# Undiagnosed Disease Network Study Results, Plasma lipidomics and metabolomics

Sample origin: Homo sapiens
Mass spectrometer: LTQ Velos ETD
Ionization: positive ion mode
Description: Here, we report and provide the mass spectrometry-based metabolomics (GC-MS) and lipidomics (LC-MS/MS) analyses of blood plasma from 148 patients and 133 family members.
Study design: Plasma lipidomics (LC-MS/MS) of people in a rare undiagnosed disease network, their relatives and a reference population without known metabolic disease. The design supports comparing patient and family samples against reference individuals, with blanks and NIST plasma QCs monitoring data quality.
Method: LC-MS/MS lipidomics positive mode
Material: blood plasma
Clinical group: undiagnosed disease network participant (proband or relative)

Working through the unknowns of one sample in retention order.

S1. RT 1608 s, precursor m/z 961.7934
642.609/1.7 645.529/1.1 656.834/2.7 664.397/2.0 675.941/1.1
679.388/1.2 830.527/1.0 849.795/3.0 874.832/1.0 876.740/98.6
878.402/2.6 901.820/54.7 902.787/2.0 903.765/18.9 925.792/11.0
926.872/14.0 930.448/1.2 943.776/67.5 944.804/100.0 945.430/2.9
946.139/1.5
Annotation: Tentative composition C61H105N2O6+. Another ion of the same compound would help confirm this.

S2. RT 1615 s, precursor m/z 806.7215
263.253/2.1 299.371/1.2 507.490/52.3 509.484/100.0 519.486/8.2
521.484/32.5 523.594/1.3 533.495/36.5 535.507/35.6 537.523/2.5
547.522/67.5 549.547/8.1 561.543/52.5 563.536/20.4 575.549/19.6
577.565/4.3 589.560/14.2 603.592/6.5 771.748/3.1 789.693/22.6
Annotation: The ion is C50H96NO6+. This scan alone may not settle the call.

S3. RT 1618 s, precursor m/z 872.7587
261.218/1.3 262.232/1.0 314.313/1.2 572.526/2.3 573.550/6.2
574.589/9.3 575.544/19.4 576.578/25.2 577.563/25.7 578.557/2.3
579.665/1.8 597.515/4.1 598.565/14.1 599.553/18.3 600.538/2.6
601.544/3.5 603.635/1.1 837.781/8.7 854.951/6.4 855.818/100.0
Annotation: The ion is C55H100NO6+. The selected precursor is its M+2 isotope peak.

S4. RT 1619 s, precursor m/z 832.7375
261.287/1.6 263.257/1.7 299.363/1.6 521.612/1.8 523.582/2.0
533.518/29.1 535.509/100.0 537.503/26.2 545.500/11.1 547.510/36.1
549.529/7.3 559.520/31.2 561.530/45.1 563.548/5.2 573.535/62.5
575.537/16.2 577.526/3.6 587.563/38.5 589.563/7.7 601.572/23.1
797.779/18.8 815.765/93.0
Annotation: The ion is C52H98NO6+. This scan alone may not settle the call.

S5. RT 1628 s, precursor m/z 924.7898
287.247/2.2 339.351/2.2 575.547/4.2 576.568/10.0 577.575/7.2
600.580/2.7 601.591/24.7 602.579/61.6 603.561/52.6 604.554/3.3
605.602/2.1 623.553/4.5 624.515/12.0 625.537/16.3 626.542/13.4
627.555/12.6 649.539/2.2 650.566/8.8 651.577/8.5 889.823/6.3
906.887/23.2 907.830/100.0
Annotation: Tentative composition C59H104NO6+. The selected precursor is its M+2 isotope peak.

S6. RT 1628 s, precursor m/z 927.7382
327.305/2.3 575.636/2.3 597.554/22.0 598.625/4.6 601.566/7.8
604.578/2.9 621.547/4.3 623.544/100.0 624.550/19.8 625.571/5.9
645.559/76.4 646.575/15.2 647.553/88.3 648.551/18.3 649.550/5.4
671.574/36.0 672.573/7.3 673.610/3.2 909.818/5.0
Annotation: The ion is C59H100NaO6+. Likely class: Glycerolipids. This scan alone may not settle the call. Confidence 0.95.
Peaks:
- 621.547 C39H73O5+
- 625.571 C46H73+
- 649.550 C42H74NaO3+

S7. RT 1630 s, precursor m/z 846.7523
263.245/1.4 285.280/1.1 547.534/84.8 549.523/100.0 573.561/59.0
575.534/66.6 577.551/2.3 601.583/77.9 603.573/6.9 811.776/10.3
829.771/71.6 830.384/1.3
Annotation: Tentative composition C53H100NO6+. Confidence 0.78.
Peaks:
- 549.523 C36H69O3+
- 573.561 C39H73O2+
- 603.573 C40H75O3+

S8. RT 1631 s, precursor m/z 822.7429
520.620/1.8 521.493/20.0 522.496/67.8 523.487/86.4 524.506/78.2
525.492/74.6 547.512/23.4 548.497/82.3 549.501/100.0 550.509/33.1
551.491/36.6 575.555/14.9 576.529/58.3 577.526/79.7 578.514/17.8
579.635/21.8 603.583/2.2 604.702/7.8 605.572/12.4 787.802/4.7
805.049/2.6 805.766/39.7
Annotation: Tentative composition C51H98NO6+. The selected precursor is its M+2 isotope peak.

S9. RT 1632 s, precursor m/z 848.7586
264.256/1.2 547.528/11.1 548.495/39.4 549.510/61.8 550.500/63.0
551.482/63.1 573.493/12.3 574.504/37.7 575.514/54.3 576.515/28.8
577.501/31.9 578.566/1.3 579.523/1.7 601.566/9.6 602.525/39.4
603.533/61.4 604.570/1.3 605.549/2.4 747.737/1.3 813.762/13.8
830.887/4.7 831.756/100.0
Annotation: Tentative composition C53H100NO6+. The selected precursor is its M+2 isotope peak.

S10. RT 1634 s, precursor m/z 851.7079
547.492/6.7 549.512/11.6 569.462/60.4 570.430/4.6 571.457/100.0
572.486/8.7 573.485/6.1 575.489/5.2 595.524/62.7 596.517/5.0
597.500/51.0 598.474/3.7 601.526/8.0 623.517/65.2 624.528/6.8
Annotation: Tentative composition C53H96NaO6+. This scan alone may not settle the call.

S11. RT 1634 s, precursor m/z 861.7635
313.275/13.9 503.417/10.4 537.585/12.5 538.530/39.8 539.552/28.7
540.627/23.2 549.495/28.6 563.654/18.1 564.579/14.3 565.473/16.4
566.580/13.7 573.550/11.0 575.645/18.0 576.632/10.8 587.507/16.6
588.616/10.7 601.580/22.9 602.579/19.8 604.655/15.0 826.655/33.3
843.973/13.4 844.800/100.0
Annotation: Tentative composition C53H101N2O6+. Another ion of the same compound would help confirm this.

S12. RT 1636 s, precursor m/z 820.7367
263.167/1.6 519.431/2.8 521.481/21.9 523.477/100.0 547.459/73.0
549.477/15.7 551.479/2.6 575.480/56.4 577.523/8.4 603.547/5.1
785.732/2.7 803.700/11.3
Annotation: Tentative composition C51H98NO6+. This scan alone may not settle the call.

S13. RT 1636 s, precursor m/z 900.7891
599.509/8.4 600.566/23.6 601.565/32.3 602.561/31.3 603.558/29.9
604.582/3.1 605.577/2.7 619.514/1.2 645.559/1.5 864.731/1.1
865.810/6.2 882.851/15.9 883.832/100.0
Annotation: Tentative composition C57H104NO6+. The selected precursor is its M+2 isotope peak.

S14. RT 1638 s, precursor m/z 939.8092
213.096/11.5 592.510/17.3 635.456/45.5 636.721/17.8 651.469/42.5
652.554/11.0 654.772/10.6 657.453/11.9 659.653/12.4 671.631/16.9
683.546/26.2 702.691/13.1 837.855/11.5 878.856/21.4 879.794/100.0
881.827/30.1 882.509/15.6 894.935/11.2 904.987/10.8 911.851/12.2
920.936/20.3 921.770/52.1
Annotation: Tentative composition C59H107N2O6+. Another ion of the same compound would help confirm this.

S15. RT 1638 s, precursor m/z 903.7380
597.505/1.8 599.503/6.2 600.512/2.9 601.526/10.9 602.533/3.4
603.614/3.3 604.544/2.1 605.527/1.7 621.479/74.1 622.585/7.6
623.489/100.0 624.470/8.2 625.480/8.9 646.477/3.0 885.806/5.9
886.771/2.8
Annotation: The ion is C57H100NaO6+. This scan alone may not settle the call.

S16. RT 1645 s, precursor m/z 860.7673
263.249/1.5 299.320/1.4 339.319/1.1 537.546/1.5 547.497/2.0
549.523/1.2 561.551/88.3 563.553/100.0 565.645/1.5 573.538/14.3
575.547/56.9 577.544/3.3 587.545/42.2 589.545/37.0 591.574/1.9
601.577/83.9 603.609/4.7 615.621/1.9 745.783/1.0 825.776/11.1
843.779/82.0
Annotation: Tentative composition C54H102NO6+.

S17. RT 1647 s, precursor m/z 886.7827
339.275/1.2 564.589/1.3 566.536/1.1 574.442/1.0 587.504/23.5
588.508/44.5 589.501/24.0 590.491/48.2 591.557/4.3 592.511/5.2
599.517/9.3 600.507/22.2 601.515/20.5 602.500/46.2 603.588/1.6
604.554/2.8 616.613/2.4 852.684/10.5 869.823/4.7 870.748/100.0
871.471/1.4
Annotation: The ion is C56H104NO6+. This scan alone may not settle the call.

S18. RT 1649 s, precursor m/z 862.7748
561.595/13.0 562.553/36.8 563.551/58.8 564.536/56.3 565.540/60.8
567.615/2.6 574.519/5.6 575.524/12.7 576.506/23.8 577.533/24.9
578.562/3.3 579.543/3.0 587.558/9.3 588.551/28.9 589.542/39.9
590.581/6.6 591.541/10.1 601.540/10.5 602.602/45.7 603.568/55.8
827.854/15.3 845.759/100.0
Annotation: Tentative composition C54H102NO6+. The selected precursor is its M+2 isotope peak.

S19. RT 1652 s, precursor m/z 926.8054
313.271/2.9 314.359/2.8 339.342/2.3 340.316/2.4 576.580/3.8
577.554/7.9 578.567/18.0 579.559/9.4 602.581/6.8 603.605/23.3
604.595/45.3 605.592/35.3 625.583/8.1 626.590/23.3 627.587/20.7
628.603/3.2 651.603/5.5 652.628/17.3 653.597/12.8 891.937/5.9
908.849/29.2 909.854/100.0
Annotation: Tentative composition C59H106NO6+. The selected precursor is its M+2 isotope peak.

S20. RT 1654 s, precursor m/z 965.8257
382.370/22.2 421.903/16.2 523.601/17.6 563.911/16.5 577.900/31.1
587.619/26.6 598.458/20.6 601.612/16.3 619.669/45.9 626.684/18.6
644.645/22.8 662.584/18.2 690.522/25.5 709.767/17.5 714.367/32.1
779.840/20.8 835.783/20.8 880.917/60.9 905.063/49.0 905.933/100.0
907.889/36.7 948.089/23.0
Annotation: Tentative composition C61H109N2O6+. Another ion of the same compound would help confirm this.

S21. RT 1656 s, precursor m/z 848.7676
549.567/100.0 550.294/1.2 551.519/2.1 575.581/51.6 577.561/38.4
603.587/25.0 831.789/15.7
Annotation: Tentative composition C53H102NO6+. This scan alone may not settle the call.

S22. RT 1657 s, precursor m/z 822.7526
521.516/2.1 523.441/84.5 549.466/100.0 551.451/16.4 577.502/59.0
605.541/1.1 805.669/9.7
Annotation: Tentative composition C51H100NO6+.
